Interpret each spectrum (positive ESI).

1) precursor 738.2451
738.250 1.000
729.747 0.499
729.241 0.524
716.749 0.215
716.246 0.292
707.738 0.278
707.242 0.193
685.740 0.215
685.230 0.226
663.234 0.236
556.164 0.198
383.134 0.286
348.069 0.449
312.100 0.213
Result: No annotation. Elutes at 543 s.

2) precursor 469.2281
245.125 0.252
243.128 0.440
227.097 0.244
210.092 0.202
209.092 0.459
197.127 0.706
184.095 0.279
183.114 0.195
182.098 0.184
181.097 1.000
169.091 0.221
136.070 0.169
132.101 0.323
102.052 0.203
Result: Unassigned. Elutes at 556 s.

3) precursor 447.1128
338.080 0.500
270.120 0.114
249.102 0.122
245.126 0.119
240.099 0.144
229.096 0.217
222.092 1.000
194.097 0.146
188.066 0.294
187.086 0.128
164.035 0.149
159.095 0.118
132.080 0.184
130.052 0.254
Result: Tentative formulas, best first: C17H24N2O10P+ 0.10. Elutes at 564 s.

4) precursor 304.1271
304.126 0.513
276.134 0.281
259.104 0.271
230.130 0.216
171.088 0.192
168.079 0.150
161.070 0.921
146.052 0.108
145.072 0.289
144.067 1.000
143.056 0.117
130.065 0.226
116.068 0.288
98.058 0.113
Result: Mass differences fit CO to 276.134, CH3NO to 259.104. Elutes at 576 s.

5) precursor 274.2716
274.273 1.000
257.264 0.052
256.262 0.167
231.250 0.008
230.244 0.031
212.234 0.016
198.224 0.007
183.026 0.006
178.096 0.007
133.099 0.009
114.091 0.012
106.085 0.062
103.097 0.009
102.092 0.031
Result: Tentative composition C16H36NO2+. This scan alone may not settle the call. Elutes at 579 s.
Annotated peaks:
- m/z 102.092 C5H12NO+
- m/z 106.085 C4H12NO2+
- m/z 114.091 C6H12NO+
- m/z 256.262 C16H34NO+
- m/z 274.273 C16H36NO2+ precursor

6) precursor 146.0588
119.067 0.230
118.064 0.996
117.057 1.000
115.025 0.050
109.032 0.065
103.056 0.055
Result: Tentative formulas, best first: C9H8NO+ 0.65. Assuming C9H8NO+: main product ions: 118.064 C8H8N+, 103.056 C8H7+. Mass differences fit CO to 118.064. Elutes at 583 s.

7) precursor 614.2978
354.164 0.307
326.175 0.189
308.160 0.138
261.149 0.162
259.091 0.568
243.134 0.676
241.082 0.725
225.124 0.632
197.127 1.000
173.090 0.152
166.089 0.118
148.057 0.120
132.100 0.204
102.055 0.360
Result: Tentative composition C27H44N5O11+. This scan alone may not settle the call. Elutes at 591 s.
Annotated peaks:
- m/z 102.055 C4H8NO2+
- m/z 225.124 C11H17N2O3+
- m/z 241.082 C10H13N2O5+
- m/z 243.134 C11H19N2O4+
- m/z 261.149 C16H21O3+
- m/z 326.175 C20H24NO3+

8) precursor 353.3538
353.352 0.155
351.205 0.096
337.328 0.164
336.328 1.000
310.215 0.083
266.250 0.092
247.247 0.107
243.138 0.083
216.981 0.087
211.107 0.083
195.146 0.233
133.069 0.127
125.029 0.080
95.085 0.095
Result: Ion C22H45N2O+, likely [M+H]+ of C22H44N2O; structure open. Elutes at 610 s.
Annotated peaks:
- m/z 95.085 C7H11+
- m/z 266.250 C17H32NO+
- m/z 336.328 C22H42NO+
- m/z 353.352 C22H45N2O+ precursor

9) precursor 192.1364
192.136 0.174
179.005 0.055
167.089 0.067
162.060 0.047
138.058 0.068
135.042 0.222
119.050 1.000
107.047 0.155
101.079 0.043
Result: Tentative composition C12H18NO+. This scan alone may not settle the call. Elutes at 624 s.
Annotated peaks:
- m/z 119.050 C8H7O+

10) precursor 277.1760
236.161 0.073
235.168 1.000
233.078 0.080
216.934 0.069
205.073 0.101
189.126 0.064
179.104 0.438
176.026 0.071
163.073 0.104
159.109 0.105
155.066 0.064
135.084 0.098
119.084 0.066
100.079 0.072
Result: Tentative formulas, best first: C12H25N2O5+ 0.14. Elutes at 631 s.

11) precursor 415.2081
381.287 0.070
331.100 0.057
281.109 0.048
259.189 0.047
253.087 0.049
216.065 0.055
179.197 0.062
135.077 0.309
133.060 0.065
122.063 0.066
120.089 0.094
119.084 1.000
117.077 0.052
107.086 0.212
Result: Ion C24H31O6+, likely [M+H]+ of C24H30O6; structure open. This scan alone may not settle the call. Elutes at 638 s.
Annotated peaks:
- m/z 107.086 C8H11+
- m/z 119.084 C9H11+
- m/z 253.087 C16H13O3+

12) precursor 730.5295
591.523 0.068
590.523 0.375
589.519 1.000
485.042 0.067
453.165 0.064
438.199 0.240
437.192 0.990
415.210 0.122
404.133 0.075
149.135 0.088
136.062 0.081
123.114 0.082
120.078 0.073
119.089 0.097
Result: Tentative composition C40H77NO8P+. Elutes at 638 s.
Annotated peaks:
- m/z 136.062 C4H10NO4+
- m/z 589.519 C38H69O4+

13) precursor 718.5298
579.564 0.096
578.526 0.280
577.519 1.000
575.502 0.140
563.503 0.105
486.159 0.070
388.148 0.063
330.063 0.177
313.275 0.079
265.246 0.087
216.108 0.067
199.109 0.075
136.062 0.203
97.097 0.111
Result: Tentative composition C39H77NO8P+. This scan alone may not settle the call. Elutes at 648 s.
Annotated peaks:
- m/z 136.062 C4H10NO4+
- m/z 199.109 C7H20O4P+
- m/z 313.275 C19H37O3+
- m/z 563.503 C36H67O4+
- m/z 577.519 C37H69O4+
- m/z 578.526 C33H73NO4P+

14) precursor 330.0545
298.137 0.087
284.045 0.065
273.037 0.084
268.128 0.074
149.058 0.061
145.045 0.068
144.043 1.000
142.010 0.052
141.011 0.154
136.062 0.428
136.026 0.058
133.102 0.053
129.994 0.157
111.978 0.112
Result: Tentative composition C15H12N3O4S+. Elutes at 675 s.
Ranked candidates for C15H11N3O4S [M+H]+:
- 47% Indolokine A3, O=C(O)CNC(=O)c1csc(C(=O)c2c[nH]c3ccccc23)n1
- 53% not listed
Annotated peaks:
- m/z 129.994 C4H4NO2S+
- m/z 141.011 C5H5N2OS+
- m/z 144.043 C9H6NO+

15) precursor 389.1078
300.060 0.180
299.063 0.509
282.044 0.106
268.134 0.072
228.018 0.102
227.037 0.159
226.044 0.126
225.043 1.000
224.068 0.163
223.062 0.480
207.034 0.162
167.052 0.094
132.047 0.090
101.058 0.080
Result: Tentative composition C20H16F3N2O3+. This scan alone may not settle the call. Elutes at 677 s.
Ranked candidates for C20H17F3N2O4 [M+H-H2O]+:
- 14% floctafenine, O=C(OCC(O)CO)c1ccccc1Nc1ccnc2c(C(F)(F)F)cccc12
- 86% not listed
Annotated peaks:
- m/z 101.058 C5H9O2+
- m/z 132.047 C5H7FNO2+
- m/z 167.052 C6H9F2O3+

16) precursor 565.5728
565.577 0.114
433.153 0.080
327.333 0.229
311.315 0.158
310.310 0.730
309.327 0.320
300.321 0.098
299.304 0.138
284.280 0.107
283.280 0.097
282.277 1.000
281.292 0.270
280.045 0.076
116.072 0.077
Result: [M+H]+ of C36H72N2O2; a weak lead is N-[2-(hexadecanoylamino)ethyl]octadecanamide, CCCCCCCCCCCCCCCCCC(=O)NCCNC(=O)CCCCCCCCCCCCCCC or something close to it. This scan alone may not settle the call. Elutes at 687 s.
Ranked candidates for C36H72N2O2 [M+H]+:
- 67% N-[2-(hexadecanoylamino)ethyl]octadecanamide, CCCCCCCCCCCCCCCCCC(=O)NCCNC(=O)CCCCCCCCCCCCCCC
- 33% not listed
Annotated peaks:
- m/z 116.072 C5H10NO2+
- m/z 281.292 C18H37N2+
- m/z 282.277 C18H36NO+
- m/z 299.304 C18H39N2O+
- m/z 309.327 C20H41N2+
- m/z 310.310 C20H40NO+
- m/z 327.333 C20H43N2O+

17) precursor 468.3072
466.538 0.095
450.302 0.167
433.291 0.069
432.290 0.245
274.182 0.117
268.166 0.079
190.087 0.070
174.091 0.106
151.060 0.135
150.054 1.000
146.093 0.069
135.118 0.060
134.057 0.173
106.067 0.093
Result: Ion C29H42NO4+, likely [M+H]+ of C29H41NO4; structure open. Elutes at 690 s.
Ranked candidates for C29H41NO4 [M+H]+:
- 48% Xanthomonic acid, CC(=CCCC(C)=CCc1cc(C(=O)O)ccc1N)CCC=C(C)CCC=C(C)CCC(=O)O
- 52% not listed
Annotated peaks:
- m/z 106.067 C7H8N+
- m/z 135.118 C10H15+
- m/z 150.054 C8H8NO2+
- m/z 174.091 C11H12NO+
- m/z 190.087 C11H12NO2+
- m/z 274.182 C17H24NO2+
- m/z 432.290 C29H38NO2+
- m/z 450.302 C29H40NO3+

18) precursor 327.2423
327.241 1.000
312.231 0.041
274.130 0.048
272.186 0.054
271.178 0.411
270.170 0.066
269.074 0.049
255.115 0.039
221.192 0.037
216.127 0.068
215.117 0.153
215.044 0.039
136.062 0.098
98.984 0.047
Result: Tentative formulas, best first: C21H31N2O+ 0.45. Mass differences fit C4H8 to 271.178. Elutes at 692 s.

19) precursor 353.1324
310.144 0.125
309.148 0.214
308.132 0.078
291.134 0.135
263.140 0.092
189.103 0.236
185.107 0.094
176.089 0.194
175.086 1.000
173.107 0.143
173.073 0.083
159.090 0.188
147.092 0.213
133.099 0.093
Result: Ion C16H21N2O7+, likely [M+H]+ of C16H20N2O7; structure open. Elutes at 695 s.
Ranked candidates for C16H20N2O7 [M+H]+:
- 44% Cc1cc2nc(C(=O)O)c(=O)n(CC(O)C(O)C(O)CO)c2cc1C
- 56% not listed
Annotated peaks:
- m/z 133.099 C5H13N2O2+
- m/z 147.092 C9H11N2+
- m/z 159.090 C10H11N2+
- m/z 173.073 C10H9N2O+
- m/z 173.107 C11H13N2+
- m/z 175.086 C10H11N2O+
- m/z 185.107 C12H13N2+
- m/z 189.103 C11H13N2O+
- m/z 263.140 C14H19N2O3+
- m/z 291.134 C15H19N2O4+
- m/z 309.148 C15H21N2O5+

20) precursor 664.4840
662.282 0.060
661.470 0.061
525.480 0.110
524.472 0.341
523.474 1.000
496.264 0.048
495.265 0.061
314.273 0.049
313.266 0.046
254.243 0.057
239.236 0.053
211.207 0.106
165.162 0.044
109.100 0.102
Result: Tentative composition C35H71NO8P+. This scan alone may not settle the call. Elutes at 744 s.
Annotated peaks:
- m/z 109.100 C8H13+
- m/z 165.162 C12H21+
- m/z 211.207 C14H27O+
- m/z 239.236 C16H31O+
- m/z 523.474 C33H63O4+

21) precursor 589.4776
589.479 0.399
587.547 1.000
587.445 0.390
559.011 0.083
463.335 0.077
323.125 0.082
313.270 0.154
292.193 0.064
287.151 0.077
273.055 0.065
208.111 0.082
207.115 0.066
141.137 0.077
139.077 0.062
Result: Tentative composition C35H66NaO5+. This ion alone may not settle the call. Much of the strong signal is not assigned to this ion. Elutes at 783 s.

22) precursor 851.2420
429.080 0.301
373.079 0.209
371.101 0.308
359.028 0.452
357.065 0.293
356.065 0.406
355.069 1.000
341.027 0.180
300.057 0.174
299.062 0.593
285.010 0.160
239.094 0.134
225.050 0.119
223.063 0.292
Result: Likely siloxane background ion. Elutes at 808 s.

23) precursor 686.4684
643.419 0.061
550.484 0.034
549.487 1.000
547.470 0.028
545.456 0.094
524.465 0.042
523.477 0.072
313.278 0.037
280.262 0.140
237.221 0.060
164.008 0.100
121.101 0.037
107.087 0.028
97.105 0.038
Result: A weak lead: PE 30:0, C35H70NO8P, [M+Na]+. Elutes at 863 s.
Annotated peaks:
- m/z 164.008 C2H8NNaO4P+
- m/z 523.477 C33H63O4+
- m/z 545.456 C33H62NaO4+
- m/z 549.487 C33H66NaO4+

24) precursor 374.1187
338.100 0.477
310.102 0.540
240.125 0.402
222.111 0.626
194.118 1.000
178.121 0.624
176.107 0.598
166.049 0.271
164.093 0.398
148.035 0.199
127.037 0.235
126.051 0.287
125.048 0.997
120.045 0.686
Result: Tentative formulas, best first: C18H20N3O4S+ 0.40; C14H20N3O9+ 0.15. Mass differences fit 2 H2O to 338.100, CH2O2 + H2O to 310.102. Elutes at 943 s.

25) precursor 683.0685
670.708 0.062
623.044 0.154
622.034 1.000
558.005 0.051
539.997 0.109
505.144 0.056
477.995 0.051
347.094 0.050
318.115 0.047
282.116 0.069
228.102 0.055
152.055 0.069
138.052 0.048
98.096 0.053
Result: Mass differences fit C2H4O2 to 623.044. Low-mass fragments fit 98.096 C6H12N+. Elutes at 954 s.

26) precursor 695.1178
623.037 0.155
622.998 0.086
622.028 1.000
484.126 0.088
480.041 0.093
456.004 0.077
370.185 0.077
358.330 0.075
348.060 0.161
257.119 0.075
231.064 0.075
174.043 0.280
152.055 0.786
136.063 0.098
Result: Tentative formulas, best first: C20H33N4O19P2+ 0.12. Elutes at 1017 s.

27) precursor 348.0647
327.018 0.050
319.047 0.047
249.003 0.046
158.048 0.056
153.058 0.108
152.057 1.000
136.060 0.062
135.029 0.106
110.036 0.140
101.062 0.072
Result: Tentative formulas, best first: C16H12F2N3O2S+ 0.89. Elutes at 1047 s.

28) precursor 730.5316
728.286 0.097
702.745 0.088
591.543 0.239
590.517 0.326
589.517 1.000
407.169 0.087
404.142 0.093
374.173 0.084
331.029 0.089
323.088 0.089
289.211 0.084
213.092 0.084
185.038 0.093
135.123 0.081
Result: Ion C40H77NO8P+, likely [M+H]+ of C40H76NO8P; structure open. Likely class: Glycerophospholipids. This scan alone may not settle the call. Elutes at 1123 s.
Annotated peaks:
- m/z 213.092 C14H13O2+
- m/z 589.517 C38H69O4+
- m/z 590.517 C37H68NO4+

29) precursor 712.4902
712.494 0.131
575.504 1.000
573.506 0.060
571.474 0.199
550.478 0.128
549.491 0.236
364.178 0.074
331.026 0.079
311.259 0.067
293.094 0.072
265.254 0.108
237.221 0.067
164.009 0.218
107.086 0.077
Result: A weak lead: PE 34:4, C39H70NO8P, [M+H]+. Elutes at 1128 s.
Annotated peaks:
- m/z 107.086 C8H11+
- m/z 237.221 C16H29O+
- m/z 265.254 C18H33O+
- m/z 311.259 C19H35O3+
- m/z 549.491 C35H65O4+
- m/z 571.474 C37H63O4+
- m/z 575.504 C37H67O4+
- m/z 712.494 C39H71NO8P+ precursor

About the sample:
Organism listed for the study: Colostethus panamansis
MS platform: maXis
This injection: extract: ethyl acetate; setting: ventral skin; medium: R2A broth
Dataset: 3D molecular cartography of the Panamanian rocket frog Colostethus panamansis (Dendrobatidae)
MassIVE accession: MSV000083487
